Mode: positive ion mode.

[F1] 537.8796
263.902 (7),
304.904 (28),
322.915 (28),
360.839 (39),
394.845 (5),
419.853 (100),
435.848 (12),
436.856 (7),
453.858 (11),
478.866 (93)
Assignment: Likely inorganic or metal-containing ion. (p = 0.80). RT = 846 s

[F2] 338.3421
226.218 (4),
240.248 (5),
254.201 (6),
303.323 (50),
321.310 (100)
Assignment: Tentative composition C22H44NO+. A better scan would help confirm this. Some main peaks are unassigned, so the spectrum may be mixed. RT = 850 s

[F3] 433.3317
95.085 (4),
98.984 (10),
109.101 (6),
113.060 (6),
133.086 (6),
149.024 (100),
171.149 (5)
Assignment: Tentative composition C27H45O4+. (p = 0.87). RT = 852 s.
Assigned peaks: m/z 95.085 C7H11+ | m/z 109.101 C8H13+ | m/z 113.060 C6H9O2+ | m/z 149.024 C8H5O3+

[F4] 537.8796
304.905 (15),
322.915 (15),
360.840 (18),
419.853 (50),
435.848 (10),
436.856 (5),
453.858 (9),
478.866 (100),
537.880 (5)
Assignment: Likely inorganic or metal-containing ion. (p = 0.80). RT = 857 s

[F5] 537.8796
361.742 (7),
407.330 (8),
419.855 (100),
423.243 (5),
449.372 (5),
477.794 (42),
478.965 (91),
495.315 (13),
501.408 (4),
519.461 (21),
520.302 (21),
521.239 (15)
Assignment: Likely inorganic or metal-containing ion. A better scan would help confirm this. (p = 0.78). RT = 858 s

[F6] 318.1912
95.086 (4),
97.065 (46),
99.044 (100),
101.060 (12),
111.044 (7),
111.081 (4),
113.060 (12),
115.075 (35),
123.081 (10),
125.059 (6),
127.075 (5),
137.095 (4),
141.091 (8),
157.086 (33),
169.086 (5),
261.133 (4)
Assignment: C15H28NO6+; most likely C15H24O6 as [M+NH4]+. No structure assigned. (p = 0.87). RT = 859 s.
Candidates for C15H24O6 [M+NH4]+, with the chance of each: CC=COC1C(C2COC(C)(C)O2)OC2OC(C)(C)OC21: 0.11 | not listed: 0.89
Assigned peaks: m/z 95.086 C7H11+ | m/z 97.065 C6H9O+ | m/z 99.044 C5H7O2+ | m/z 101.060 C5H9O2+ | m/z 111.044 C6H7O2+ | m/z 111.081 C7H11O+ | m/z 113.060 C6H9O2+ | m/z 115.075 C6H11O2+ | m/z 123.081 C8H11O+ (C7H17NO5 lost) | m/z 125.059 C7H9O2+ (C8H19NO4 lost) | m/z 127.075 C7H11O2+ (C8H17NO4 lost) | m/z 137.095 C9H13O+ (C6H15NO5 lost) | m/z 141.091 C8H13O2+ (C7H15NO4 lost) | m/z 157.086 C8H13O3+ (C7H15NO3 lost) | m/z 169.086 C9H13O3+ (C6H15NO3 lost) | m/z 261.133 C12H21O6+ (C3H7N lost)

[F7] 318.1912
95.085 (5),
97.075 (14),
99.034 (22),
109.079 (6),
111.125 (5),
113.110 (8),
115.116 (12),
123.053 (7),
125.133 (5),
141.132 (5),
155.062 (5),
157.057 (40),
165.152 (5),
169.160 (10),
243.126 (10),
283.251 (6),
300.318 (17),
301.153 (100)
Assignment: Composition C15H28NO6+; not identified further. A better scan would help confirm this. RT = 859 s

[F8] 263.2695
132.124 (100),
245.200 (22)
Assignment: Tentative composition C14H35N2O2+. A better scan would help confirm this. Some main peaks are unassigned, so the spectrum may be mixed. RT = 860 s

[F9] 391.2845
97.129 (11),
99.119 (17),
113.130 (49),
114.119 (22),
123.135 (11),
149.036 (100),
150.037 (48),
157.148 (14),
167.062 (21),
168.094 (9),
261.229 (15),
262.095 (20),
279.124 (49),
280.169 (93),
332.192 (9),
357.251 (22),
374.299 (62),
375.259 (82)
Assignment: Composition C24H39O4+; not identified further. A better scan would help confirm this. Some main peaks are unassigned, so the spectrum may be mixed. RT = 861 s

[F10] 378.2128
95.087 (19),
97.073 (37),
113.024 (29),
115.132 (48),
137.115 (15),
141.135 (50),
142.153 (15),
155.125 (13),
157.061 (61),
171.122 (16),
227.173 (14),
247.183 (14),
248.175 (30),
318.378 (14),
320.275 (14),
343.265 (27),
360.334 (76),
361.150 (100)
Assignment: By mass alone: 157.061 C6H9N2O3+, 113.024 C5H5O3+. RT = 862 s

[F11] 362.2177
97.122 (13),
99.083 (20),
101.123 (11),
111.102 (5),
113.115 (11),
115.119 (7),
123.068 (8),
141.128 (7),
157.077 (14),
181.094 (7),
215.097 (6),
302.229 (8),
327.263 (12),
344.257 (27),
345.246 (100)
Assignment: Composition C17H32NO7+; not identified further. A better scan would help confirm this. RT = 863 s

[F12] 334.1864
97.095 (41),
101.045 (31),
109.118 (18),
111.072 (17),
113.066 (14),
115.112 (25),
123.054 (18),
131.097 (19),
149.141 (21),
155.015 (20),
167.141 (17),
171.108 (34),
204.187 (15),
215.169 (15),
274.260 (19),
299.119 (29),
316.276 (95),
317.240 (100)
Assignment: By mass alone: 115.112 C7H15O+. RT = 864 s

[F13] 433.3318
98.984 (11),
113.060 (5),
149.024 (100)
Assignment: C27H45O4+; most likely C27H44O4 as [M+H]+. No structure assigned. Class: Benzene and substituted derivatives. A better scan would help confirm this. (p = 0.74). RT = 864 s.
Assigned peaks: m/z 113.060 C6H9O2+ | m/z 149.024 C8H5O3+

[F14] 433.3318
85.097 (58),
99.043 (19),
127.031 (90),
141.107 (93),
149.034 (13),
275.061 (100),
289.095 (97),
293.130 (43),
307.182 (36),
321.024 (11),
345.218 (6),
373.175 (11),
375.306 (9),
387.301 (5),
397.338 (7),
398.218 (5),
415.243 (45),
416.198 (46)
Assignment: Tentative composition C27H45O4+. A better scan would help confirm this. Some main peaks are unassigned, so the spectrum may be mixed. RT = 864 s

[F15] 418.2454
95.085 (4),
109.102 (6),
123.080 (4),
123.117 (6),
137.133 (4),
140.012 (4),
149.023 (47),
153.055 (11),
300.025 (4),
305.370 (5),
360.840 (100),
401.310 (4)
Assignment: By mass alone: 153.055 C8H9O3+, 123.117 C9H15+, 109.102 C8H13+. RT = 868 s

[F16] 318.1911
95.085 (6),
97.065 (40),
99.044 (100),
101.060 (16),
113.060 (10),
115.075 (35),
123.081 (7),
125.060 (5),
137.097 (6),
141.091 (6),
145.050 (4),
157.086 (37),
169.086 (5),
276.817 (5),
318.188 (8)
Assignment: C15H28NO6+; most likely C15H24O6 as [M+NH4]+. No structure assigned. (p = 0.88). RT = 872 s.
Candidates for C15H24O6 [M+NH4]+, with the chance of each: CC=COC1C(C2COC(C)(C)O2)OC2OC(C)(C)OC21: 0.11 | not listed: 0.89
Assigned peaks: m/z 95.085 C7H11+ | m/z 97.065 C6H9O+ | m/z 99.044 C5H7O2+ | m/z 101.060 C5H9O2+ | m/z 113.060 C6H9O2+ | m/z 115.075 C6H11O2+ | m/z 123.081 C8H11O+ (C7H17NO5 lost) | m/z 125.060 C7H9O2+ (C8H19NO4 lost) | m/z 137.097 C9H13O+ (C6H15NO5 lost) | m/z 141.091 C8H13O2+ (C7H15NO4 lost) | m/z 145.050 C6H9O4+ (C9H19NO2 lost) | m/z 157.086 C8H13O3+ (C7H15NO3 lost) | m/z 169.086 C9H13O3+ (C6H15NO3 lost) | m/z 318.188 C15H28NO6+ (precursor)

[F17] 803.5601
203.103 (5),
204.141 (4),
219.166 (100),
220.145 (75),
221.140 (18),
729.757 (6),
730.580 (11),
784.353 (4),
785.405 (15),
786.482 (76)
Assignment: Tentative composition C48H73N4O6+. What was isolated is the M+2 isotope of that ion. RT = 874 s

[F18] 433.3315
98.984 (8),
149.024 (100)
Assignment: Tentative composition C27H45O4+. (p = 0.58). RT = 876 s.
Candidates for C27H44O4 [M+H]+, with the chance of each: 2-O-decyl 1-O-nonyl benzene-1,2-dicarboxylate, CCCCCCCCCCOC(=O)c1ccccc1C(=O)OCCCCCCCCC: 0.16 | not listed: 0.84
Assigned peaks: m/z 149.024 C8H5O3+

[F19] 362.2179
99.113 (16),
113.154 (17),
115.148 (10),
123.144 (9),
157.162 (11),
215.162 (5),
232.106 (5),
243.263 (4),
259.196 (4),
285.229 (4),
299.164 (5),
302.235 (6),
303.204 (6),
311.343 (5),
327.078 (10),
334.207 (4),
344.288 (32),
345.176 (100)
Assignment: Tentative composition C17H32NO7+. A better scan would help confirm this. RT = 879 s

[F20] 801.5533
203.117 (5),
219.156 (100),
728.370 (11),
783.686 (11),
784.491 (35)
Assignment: Tentative composition C48H73N4O6+. A better scan would help confirm this. RT = 881 s

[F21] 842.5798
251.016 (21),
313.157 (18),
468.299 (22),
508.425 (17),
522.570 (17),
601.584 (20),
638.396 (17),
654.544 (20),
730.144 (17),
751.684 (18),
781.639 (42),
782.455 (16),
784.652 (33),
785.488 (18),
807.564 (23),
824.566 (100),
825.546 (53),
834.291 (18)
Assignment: Tentative composition C50H76N5O6+. This ion alone may not settle the call. RT = 881 s

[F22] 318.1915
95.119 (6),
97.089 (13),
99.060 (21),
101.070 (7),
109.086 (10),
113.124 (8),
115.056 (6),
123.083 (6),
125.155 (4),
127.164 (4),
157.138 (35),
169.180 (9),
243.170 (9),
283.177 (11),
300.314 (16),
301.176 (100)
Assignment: Composition C15H28NO6+; not identified further. A better scan would help confirm this. Some main peaks are unassigned, so the spectrum may be mixed. RT = 885 s

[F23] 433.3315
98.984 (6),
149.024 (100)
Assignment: Tentative composition C27H45O4+. (p = 0.87). RT = 888 s.
Assigned peaks: m/z 149.024 C8H5O3+

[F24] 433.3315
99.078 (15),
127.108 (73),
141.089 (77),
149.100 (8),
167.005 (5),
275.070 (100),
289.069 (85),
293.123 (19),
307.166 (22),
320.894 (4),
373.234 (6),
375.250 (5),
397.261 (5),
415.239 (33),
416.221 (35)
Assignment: Tentative composition C27H45O4+. A better scan would help confirm this. Some main peaks are unassigned, so the spectrum may be mixed. RT = 888 s

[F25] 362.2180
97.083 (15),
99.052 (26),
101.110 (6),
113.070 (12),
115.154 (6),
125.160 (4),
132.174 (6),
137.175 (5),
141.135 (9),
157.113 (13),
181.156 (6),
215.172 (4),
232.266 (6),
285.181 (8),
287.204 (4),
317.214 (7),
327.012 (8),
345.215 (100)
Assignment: Composition C17H32NO7+; not identified further. A better scan would help confirm this. (p = 0.91). RT = 890 s

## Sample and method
Instrument: LTQ Velos ETD
Method: LC-MS/MS lipidomics positive mode
Run type: pooled QC
Data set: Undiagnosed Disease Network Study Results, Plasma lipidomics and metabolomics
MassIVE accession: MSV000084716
